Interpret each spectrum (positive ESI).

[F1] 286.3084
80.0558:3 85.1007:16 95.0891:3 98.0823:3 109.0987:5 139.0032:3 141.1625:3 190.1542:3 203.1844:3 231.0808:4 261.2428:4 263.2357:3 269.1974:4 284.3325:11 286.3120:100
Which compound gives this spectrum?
Small ions: 141.1625 C10H21+, 85.1007 C6H13+. tR 7.3 min.

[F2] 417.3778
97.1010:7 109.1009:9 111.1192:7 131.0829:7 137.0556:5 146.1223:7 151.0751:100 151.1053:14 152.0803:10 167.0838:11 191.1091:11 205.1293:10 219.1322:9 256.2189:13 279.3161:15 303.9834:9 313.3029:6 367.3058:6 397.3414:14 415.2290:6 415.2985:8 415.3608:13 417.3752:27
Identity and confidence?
Small ions: 109.1009 C8H13+, 97.1010 C7H13+. tR 8.1 min.

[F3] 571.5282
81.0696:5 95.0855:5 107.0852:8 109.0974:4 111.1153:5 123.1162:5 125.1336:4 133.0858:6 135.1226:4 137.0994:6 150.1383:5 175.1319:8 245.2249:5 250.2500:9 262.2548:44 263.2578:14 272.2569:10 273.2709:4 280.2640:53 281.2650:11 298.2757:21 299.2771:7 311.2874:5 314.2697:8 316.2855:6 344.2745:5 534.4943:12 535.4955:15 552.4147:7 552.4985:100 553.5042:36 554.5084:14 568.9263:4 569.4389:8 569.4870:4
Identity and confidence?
Small ions: 107.0852 C8H11+, 95.0855 C7H11+. tR 8.9 min.

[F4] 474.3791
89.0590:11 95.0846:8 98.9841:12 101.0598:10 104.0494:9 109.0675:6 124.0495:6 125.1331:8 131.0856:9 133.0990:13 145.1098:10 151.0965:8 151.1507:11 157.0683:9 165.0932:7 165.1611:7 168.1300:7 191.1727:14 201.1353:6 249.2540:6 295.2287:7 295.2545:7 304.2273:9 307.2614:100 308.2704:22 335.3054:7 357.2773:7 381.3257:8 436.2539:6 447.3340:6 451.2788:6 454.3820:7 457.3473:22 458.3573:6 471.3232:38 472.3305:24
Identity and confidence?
Small ions: 131.0856 C10H11+, 125.1331 C9H17+, 124.0495 C5H6N3O+, 104.0494 C7H6N+, 101.0598 C5H9O2+, 95.0846 C7H11+, 89.0590 C4H9O2+. tR 7.3 min.

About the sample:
Organism: Homo sapiens
Mass spectrometer: maXis
Study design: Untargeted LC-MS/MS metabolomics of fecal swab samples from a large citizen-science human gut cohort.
Material: feces
Clinical group: healthy
Extract: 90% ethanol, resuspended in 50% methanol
Data set: AmericanGut3K dataset
Repository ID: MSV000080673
